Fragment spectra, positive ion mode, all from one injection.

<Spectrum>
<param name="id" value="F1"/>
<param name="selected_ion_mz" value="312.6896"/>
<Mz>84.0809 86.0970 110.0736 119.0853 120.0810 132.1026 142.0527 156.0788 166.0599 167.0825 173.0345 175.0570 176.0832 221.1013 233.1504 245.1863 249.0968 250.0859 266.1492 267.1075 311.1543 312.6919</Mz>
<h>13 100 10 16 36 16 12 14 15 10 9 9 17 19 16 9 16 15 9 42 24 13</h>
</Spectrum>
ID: Low-mass fragments fit 86.0970 C5H12N+, 84.0809 C5H10N+. Commonly read as 86.0970 (leucine or isoleucine immonium), though other structures fit. Retention time: 2.4 min.

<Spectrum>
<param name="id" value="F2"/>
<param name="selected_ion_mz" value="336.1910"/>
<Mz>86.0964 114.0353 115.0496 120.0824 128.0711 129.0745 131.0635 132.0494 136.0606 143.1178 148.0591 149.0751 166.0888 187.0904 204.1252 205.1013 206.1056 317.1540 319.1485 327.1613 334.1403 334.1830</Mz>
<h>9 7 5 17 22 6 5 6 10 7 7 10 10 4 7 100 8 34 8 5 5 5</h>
<ann>"C5H12N+" "" "C4H7N2O2+" "" "C6H10NO2+" "" "" "" "C4H10NO4+" "C7H15N2O+ loss of C10H11NO3" "" "" "" "" "" "C16H13+ loss of CH13N3O4" "" "" "" "" "" ""</ann>
</Spectrum>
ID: Likely formula C17H25N3O4 ([M+H]+, ion C17H26N3O4+). A better scan would help confirm this. Retention time: 2.4 min.
Ranked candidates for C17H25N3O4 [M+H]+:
Gly-Leu-Phe, CC(C)CC(NC(=O)CN)C(=O)NC(Cc1ccccc1)C(=O)O, p=15%
Gly-Ile-Phe, CCC(C)C(NC(=O)CN)C(=O)NC(Cc1ccccc1)C(=O)O, p=4%
Leu-Gly-Phe, CC(C)CC(N)C(=O)NCC(=O)NC(Cc1ccccc1)C(=O)O, p=3%
other, p=78%

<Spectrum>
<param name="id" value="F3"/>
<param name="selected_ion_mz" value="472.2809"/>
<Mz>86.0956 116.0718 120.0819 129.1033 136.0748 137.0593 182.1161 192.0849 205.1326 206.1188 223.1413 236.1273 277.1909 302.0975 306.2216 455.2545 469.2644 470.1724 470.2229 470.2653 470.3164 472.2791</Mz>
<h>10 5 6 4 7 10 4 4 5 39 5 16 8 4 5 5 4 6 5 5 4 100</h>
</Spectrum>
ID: Candidate ion formulas, none certain: C26H38N3O5+ 0.54; C23H42N3O5S+ 0.19. Top candidate: [M+H]+ of C26H37N3O5. If C26H38N3O5+: fragment formulas: 455.2545 C26H35N2O5+, 306.2216 C22H28N+, 277.1909 C16H25N2O2+, 236.1273 C13H18NO3+, 206.1188 C12H16NO2+, 205.1326 C12H17N2O+, 137.0593 C8H9O2+, 136.0748 C8H10NO+, 129.1033 C6H13N2O+, 120.0819 C8H10N+, 116.0718 C5H10NO2+, 86.0956 C5H12N+. Precursor loses NH3 to 455.2545. Retention time: 2.3 min.

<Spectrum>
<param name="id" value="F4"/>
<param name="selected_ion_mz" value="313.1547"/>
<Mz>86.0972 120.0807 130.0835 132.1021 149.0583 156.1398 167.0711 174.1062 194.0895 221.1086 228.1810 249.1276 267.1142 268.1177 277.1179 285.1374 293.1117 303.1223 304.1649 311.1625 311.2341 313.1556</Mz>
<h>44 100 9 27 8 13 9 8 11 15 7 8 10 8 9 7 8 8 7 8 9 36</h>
<ann>"C5H12N+" "C8H10N+ loss of C10H11NO3" "" "C6H14NO2+ loss of C12H7NO" "" "" "C9H11O3+ loss of C9H10N2" "" "" "C15H13N2+ loss of C3H8O3" "" "" "C16H15N2O2+ loss of C2H6O" "" "" "" "" "" "" "" "" "precursor"</ann>
</Spectrum>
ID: Likely formula C18H20N2O3 ([M+H]+, ion C18H21N2O3+). Retention time: 2.4 min.
Ranked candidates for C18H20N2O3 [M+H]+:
Phe-Phe, NC(Cc1ccccc1)C(=O)NC(Cc1ccccc1)C(=O)O, p=22%
other, p=78%

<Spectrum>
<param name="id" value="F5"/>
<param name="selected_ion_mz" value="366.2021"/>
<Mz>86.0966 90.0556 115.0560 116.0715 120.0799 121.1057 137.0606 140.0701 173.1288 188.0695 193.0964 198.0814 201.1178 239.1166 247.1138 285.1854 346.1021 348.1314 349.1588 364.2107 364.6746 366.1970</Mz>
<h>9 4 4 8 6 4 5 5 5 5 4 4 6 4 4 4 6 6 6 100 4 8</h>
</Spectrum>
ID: Tentative composition C18H28N3O5+. A better scan would help confirm this. Much of the strong signal is not assigned to this ion. Retention time: 2.4 min.

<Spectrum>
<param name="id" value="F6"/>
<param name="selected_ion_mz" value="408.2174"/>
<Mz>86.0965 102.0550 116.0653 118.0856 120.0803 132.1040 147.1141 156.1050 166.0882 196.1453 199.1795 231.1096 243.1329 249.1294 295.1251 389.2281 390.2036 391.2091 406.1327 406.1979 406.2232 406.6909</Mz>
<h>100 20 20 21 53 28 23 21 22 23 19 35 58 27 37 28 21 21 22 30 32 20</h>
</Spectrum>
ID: Low-mass fragments fit 118.0856 C5H12NO2+, 102.0550 C4H8NO2+, 86.0965 C5H12N+. Commonly read as 86.0965 (leucine or isoleucine immonium), though other structures fit. Retention time: 2.4 min.

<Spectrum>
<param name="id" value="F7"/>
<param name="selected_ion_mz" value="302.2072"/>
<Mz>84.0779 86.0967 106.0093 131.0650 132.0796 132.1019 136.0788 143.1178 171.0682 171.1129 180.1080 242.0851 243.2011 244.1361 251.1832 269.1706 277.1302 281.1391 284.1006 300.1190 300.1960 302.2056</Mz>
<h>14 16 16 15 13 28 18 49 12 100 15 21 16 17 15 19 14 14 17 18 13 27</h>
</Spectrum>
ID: Tentative composition C14H28N3O4+. A better scan would help confirm this. Retention time: 2.3 min.

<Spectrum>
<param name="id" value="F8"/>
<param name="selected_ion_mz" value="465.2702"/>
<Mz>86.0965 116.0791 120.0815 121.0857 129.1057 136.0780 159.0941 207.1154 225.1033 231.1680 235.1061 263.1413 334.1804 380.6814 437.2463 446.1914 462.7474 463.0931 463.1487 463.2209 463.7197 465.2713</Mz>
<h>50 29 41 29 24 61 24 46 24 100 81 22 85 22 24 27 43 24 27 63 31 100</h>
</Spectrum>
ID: Tentative composition C23H37N4O6+. Retention time: 2.4 min.

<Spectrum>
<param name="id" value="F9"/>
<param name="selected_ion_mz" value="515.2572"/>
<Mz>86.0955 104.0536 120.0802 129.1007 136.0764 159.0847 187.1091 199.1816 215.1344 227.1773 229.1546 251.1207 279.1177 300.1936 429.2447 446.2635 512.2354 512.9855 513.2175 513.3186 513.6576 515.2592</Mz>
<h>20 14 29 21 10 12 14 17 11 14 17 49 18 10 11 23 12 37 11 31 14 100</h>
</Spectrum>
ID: Low-mass fragments fit 136.0764 C8H10NO+, 86.0955 C5H12N+. Commonly read as 136.0764 (tyrosine immonium), 86.0955 (leucine or isoleucine immonium), though other structures fit. Retention time: 2.5 min.

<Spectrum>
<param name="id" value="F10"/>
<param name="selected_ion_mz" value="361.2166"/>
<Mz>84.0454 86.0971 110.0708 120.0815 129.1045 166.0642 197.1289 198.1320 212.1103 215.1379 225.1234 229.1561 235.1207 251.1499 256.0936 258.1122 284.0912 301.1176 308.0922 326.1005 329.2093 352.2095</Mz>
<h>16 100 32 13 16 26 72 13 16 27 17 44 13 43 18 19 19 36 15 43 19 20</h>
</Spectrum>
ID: Low-mass fragments fit 120.0815 C8H10N+, 86.0971 C5H12N+, 84.0454 C4H6NO+. Commonly read as 86.0971 (leucine or isoleucine immonium), 84.0454 (glutamate or glutamine fragment), though other structures fit. Retention time: 2.4 min.

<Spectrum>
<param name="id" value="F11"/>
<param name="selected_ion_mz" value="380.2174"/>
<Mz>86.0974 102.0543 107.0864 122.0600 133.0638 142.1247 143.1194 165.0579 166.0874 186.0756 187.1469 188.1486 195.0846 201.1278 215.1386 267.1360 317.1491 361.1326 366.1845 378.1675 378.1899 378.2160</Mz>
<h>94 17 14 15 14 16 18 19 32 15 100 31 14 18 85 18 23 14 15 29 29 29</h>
<ann>"C5H12N+" "C4H8NO2+" "C8H11+" "C7H8NO+" "" "" "" "C12H7N+•" "C9H12NO2+" "C8H12NO4+ loss of C11H18N2O" "C14H19+ loss of C5H11N3O5" "" "" "C14H17O+ loss of C5H13N3O4" "C10H19N2O3+ loss of C9H11NO2" "" "C17H21N2O4+ loss of C2H9NO" "" "" "" "" ""</ann>
</Spectrum>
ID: Likely formula C19H29N3O5 ([M+H]+, ion C19H30N3O5+). A better scan would help confirm this. Retention time: 2.3 min.
Ranked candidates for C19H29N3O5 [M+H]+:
Thr-Ile-Phe, CCC(C)C(NC(=O)C(N)C(C)O)C(=O)NC(Cc1ccccc1)C(=O)O, p=15%
Thr-Leu-Phe, CC(C)CC(NC(=O)C(N)C(C)O)C(=O)NC(Cc1ccccc1)C(=O)O, p=8%
other, p=77%

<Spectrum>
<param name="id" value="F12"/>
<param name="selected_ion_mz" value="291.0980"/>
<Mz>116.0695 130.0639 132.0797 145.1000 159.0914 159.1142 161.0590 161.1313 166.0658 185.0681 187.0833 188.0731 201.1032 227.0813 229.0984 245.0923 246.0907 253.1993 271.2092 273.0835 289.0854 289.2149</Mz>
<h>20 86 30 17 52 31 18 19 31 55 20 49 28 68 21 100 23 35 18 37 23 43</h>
<ann>"C5H10NO2+ loss of C9H5NO3" "C9H8N+ loss of C5H7NO5" "C9H10N+ loss of C5H5NO5" "" "C10H11N2+ loss of C4H4O5" "" "C10H9O2+ loss of C4H6N2O3" "" "C12H8N+ loss of C2H7NO5" "C8H11NO4+•" "" "" "C12H13N2O+ loss of C2H2O4" "C13H11N2O2+ loss of CH2O2 + H2O" "C13H13N2O2+ loss of CH2O3" "C13H13N2O3+ loss of CH2O2" "" "" "" "" "" ""</ann>
</Spectrum>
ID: Likely Malonyltryptophan, O=C(O)CC(=O)NC(Cc1c[nH]c2ccccc12)C(=O)O or a close isomer (C14H14N2O5, [M+H]+). Retention time: 2.3 min.
Ranked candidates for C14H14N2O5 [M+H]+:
Malonyltryptophan, O=C(O)CC(=O)NC(Cc1c[nH]c2ccccc12)C(=O)O, p=37%
other, p=63%

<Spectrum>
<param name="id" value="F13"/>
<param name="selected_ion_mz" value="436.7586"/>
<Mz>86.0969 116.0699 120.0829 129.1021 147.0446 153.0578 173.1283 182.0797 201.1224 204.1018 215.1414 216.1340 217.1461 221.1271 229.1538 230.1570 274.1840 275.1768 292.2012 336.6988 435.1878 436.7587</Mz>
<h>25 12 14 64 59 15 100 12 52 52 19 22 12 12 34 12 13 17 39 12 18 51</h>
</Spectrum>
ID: Low-mass fragments fit 116.0699 C5H10NO2+, 86.0969 C5H12N+. Commonly read as 86.0969 (leucine or isoleucine immonium), though other structures fit. Retention time: 2.5 min.

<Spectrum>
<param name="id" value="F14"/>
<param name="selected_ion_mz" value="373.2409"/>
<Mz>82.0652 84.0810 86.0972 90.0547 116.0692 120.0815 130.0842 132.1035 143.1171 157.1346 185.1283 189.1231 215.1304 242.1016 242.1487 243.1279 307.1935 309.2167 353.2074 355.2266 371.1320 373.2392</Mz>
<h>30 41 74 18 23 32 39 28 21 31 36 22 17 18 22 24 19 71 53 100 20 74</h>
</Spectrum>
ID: Low-mass fragments fit 157.1346 C8H17N2O+, 120.0815 C8H10N+, 90.0547 C3H8NO2+, 86.0972 C5H12N+, 84.0810 C5H10N+, 82.0652 C5H8N+. Commonly read as 120.0815 (phenylalanine immonium), 86.0972 (leucine or isoleucine immonium), 84.0810 (lysine or pipecolate immonium), though other structures fit. Retention time: 2.3 min.

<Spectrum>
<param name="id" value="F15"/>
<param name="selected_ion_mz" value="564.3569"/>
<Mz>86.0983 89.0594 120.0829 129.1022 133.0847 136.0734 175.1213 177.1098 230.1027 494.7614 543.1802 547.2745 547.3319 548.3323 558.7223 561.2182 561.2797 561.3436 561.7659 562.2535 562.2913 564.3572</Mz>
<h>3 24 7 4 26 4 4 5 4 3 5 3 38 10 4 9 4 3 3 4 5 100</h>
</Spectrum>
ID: Likely dodecaethylene glycol, OCCOCCOCCOCCOCCOCCOCCOCCOCCOCCOCCOCCO (C24H50O13, [M+NH4]+). Retention time: 2.5 min.

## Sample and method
Species: Mus musculus
Instrument: maXis
Material: cecum
Project: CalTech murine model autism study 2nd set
